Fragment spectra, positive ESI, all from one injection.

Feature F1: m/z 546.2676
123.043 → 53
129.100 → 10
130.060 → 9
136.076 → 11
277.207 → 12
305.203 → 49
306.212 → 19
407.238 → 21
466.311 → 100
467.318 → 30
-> Ion formula probably C26H44NO9S+. This scan alone may not settle the call. It comes off at 5.2 min.

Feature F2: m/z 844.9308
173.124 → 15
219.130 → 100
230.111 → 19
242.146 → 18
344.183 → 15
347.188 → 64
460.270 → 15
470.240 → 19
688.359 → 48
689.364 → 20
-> No confident formula. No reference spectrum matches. It comes off at 5.4 min.

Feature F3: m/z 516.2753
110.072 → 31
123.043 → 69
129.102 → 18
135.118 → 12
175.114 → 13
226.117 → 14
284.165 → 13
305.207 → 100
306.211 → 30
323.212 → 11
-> Ion formula probably C25H42NO10+. This scan alone may not settle the call. It comes off at 5.4 min.

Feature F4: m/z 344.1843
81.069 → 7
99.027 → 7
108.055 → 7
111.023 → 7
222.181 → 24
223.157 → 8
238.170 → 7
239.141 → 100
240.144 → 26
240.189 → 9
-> Ion formula probably C20H26NO4+. It comes off at 5.4 min.
Annotated peaks: 239.141 C17H19O+ | 81.069 C6H9+

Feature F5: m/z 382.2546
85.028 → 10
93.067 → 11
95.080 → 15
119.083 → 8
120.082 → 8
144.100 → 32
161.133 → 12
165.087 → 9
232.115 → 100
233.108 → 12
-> Low-mass fragments fit 161.133 C12H17+, 85.028 C4H5O2+. No confident formula. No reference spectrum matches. It comes off at 5.5 min.

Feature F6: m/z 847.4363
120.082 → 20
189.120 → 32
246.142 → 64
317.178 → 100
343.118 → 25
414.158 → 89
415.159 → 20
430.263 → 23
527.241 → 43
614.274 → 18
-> No confident formula. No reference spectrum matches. It comes off at 5.6 min.

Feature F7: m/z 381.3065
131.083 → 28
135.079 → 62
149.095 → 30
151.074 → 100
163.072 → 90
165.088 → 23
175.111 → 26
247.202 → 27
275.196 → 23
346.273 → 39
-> No confident formula. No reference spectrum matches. It comes off at 5.7 min.

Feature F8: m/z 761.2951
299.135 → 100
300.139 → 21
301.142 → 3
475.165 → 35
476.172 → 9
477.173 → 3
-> Tentatively Bilirubin glucuronide, C=CC1=C(C)C(=Cc2[nH]c(Cc3[nH]c(C=C4NC(=O)C(C)=C4C=C)c(C)c3CCC(=O)O)c(CCC(=O)OC3OC(C(=O)O)C(O)C(O)C3O)c2C)NC1=O or a related isomer (C39H44N4O12, [M+H]+). It comes off at 5.7 min.
Ranked candidates for C39H44N4O12 [M+H]+: Bilirubin glucuronide, C=CC1=C(C)C(=Cc2[nH]c(Cc3[nH]c(C=C4NC(=O)C(C)=C4C=C)c(C)c3CCC(=O)O)c(CCC(=O)OC3OC(C(=O)O)C(O)C(O)C3O)c2C)NC1=O, p=23% | mono(glucosyluronic acid)bilirubin, C=CC1=C(C)C(=Cc2[nH]c(Cc3[nH]c(C=C4NC(=O)C(C)=C4C=C)c(C)c3CCC(=O)OC3OC(C(=O)O)C(O)C(O)C3O)c(CCC(=O)O)c2C)NC1=O, p=21% | C=CC1=C(C)C(=Cc2[nH]c(Cc3[nH]c(C=C4NC(=O)C(C)=C4C=C)c(C)c3CCC(=O)O)c(CCC(=O)OC3C(O)C(O)OC(C(=O)O)C3O)c2C)NC1=O, p=3% | C=CC1=C(C)C(=Cc2[nH]c(Cc3[nH]c(C=C4NC(=O)C(C)=C4C=C)c(C)c3CCC(=O)O)c(CCC(=O)OC3C(O)OC(C(=O)O)C(O)C3O)c2C)NC1=O, p=3% | something else, p=50%

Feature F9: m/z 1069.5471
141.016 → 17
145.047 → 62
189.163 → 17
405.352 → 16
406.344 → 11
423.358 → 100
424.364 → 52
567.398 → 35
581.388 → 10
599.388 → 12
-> Composition C54H85O21+; not identified further. This scan alone may not settle the call. Much of the strong signal is not assigned to this ion. It comes off at 5.7 min.

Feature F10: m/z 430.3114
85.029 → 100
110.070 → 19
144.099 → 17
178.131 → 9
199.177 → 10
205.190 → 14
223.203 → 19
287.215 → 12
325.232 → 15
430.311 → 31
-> Low-mass fragments fit 85.029 C4H5O2+. No confident formula. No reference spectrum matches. It comes off at 5.7 min.

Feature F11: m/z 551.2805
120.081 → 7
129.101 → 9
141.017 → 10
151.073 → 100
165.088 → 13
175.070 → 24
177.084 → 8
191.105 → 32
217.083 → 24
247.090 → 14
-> Ion formula probably C29H43O10+. This scan alone may not settle the call. Much of the strong signal is not assigned to this ion. It comes off at 5.8 min.

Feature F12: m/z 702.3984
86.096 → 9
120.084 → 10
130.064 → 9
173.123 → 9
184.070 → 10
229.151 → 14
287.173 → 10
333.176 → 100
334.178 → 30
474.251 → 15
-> Low-mass fragments fit 86.096 C5H12N+. No confident formula. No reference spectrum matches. It comes off at 5.8 min.

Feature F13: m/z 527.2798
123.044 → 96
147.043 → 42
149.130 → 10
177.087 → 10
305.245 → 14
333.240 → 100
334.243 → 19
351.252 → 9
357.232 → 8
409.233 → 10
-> Ion formula probably C27H43O10+. This scan alone may not settle the call. It comes off at 5.9 min.
Annotated peaks: 351.252 C21H35O4+ | 333.240 C21H33O3+ | 305.245 C20H33O2+ | 147.043 C9H7O2+ | 123.044 C7H7O2+

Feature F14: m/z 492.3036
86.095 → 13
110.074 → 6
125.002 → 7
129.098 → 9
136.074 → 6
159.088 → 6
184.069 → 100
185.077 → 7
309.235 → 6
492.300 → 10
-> Ion formula probably C24H47NO7P+. This scan alone may not settle the call. It comes off at 5.9 min.

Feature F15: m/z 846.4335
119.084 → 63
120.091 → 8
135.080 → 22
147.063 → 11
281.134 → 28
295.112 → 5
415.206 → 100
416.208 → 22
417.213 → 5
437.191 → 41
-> Ion formula probably C48H64NO12+. Another ion of the same compound would help confirm this. It comes off at 6.0 min.
Annotated peaks: 415.206 C31H27O+ | 295.112 C22H15O+ | 281.134 C22H17+ | 135.080 C9H11O+

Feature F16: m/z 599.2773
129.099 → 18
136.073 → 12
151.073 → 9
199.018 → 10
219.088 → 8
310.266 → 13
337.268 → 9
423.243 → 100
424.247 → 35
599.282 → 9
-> Ion formula probably C31H44NaO10+. This scan alone may not settle the call. Much of the strong signal is not assigned to this ion. It comes off at 6.0 min.

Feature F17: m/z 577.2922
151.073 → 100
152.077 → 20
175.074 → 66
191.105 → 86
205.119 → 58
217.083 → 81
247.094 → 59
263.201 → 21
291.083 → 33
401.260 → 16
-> Precursor loses C6H8O6 to 401.260. No confident formula. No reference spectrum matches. It comes off at 6.0 min.

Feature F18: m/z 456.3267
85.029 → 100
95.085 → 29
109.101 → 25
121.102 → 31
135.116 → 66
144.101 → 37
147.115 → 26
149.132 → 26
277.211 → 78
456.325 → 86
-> Low-mass fragments fit 149.132 C11H17+, 121.102 C9H13+, 109.101 C8H13+, 85.029 C4H5O2+. No confident formula. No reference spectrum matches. It comes off at 6.1 min.

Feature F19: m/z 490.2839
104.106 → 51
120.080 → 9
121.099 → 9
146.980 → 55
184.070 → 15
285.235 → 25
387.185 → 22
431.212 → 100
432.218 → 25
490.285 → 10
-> Precursor loses C3H9N to 431.212. Low-mass fragments fit 104.106 C5H14NO+. Often a marker: 104.106 (choline); isomers are possible. No confident formula. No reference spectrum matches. It comes off at 6.1 min.

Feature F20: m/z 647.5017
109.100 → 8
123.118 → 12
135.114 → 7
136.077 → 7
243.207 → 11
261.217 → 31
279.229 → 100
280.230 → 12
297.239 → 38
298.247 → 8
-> Ion formula probably C36H72O7P+. This scan alone may not settle the call. Much of the strong signal is not assigned to this ion. It comes off at 6.2 min.

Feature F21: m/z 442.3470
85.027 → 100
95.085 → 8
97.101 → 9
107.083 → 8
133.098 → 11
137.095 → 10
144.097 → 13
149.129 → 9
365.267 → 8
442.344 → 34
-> Low-mass fragments fit 97.101 C7H13+. No confident formula. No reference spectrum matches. It comes off at 6.2 min.

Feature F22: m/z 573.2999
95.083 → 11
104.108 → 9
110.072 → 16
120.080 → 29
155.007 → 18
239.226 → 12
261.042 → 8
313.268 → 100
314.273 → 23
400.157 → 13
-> No confident formula. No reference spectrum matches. It comes off at 6.2 min.

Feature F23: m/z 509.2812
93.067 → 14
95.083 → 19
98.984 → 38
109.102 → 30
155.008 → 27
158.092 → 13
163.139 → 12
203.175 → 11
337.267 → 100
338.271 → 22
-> Low-mass fragments fit 109.102 C8H13+. No confident formula. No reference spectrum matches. It comes off at 6.4 min.

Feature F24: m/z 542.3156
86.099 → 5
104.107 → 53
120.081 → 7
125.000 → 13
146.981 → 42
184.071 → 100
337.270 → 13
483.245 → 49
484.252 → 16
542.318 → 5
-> Ion formula probably C26H50NNaO7P+. Likely class: Glycerophospholipids. It comes off at 6.4 min.
Annotated peaks: 542.318 precursor | 483.245 C23H41NaO7P+ (loss of C3H9N) | 337.270 C19H38NaO3+ | 146.981 C2H5NaO4P+ | 104.107 C5H14NO+

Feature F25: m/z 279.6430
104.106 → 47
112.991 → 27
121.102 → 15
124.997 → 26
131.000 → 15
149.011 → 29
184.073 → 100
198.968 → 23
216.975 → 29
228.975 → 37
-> No confident formula. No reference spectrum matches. It comes off at 6.5 min.

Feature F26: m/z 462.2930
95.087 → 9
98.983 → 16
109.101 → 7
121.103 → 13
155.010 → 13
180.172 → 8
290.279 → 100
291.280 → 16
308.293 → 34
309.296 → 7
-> Ion formula probably C23H45NO6P+. This scan alone may not settle the call. It comes off at 6.5 min.

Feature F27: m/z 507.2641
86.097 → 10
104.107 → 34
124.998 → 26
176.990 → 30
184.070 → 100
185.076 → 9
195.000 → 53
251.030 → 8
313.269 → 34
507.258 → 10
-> Low-mass fragments fit 104.107 C5H14NO+, 86.097 C5H12N+. Often a marker: 104.107 (choline); isomers are possible. No confident formula. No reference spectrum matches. It comes off at 6.6 min.

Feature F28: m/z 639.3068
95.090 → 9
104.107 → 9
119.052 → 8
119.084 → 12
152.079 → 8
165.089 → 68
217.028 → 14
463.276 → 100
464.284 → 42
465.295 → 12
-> Precursor loses C6H8O6 to 463.276. Low-mass fragments fit 104.107 C5H14NO+. No confident formula. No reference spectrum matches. It comes off at 6.6 min.

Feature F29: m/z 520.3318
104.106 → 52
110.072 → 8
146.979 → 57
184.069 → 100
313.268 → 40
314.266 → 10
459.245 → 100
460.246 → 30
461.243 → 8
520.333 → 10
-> Ion formula probably C24H50NNaO7P+. What was isolated is the M+2 isotope of that ion. It comes off at 6.6 min.

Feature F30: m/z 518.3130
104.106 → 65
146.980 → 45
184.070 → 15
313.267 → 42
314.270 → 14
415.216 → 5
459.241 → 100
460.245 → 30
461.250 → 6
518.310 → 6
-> Precursor loses C3H9N to 459.241. Low-mass fragments fit 104.106 C5H14NO+. Often a marker: 104.106 (choline); isomers are possible. No confident formula. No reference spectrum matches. It comes off at 6.7 min.

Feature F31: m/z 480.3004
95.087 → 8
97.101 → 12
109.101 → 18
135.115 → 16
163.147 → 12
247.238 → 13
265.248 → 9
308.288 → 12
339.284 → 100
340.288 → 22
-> Precursor loses C2H8NO4P to 339.284. Low-mass fragments fit 109.101 C8H13+, 97.101 C7H13+. No confident formula. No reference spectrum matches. It comes off at 6.7 min.

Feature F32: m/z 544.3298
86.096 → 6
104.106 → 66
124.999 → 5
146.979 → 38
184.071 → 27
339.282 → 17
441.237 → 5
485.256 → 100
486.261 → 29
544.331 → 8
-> Precursor loses C3H9N to 485.256. Low-mass fragments fit 104.106 C5H14NO+, 86.096 C5H12N+. Often a marker: 104.106 (choline); isomers are possible. No confident formula. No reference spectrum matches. It comes off at 6.8 min.

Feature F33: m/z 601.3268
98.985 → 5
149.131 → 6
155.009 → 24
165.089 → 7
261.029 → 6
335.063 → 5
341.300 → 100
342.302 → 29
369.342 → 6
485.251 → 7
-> Ion formula probably C32H51NaO7P+. Another ion of the same compound would help confirm this. It comes off at 6.8 min.

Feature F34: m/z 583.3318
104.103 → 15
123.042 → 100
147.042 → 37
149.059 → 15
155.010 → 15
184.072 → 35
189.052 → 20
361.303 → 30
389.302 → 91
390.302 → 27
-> No confident formula. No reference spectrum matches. It comes off at 6.9 min.

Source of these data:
Species: Mus musculus
MS platform: maXis
Method: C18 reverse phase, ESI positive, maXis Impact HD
Health: healthy
Material: caecum
Extract: methanol-water (7:3)
Treatment: gavage of Taurocholic acid
Background: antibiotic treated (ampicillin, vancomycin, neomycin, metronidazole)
Data set: Antibiotic Mice All Tissue
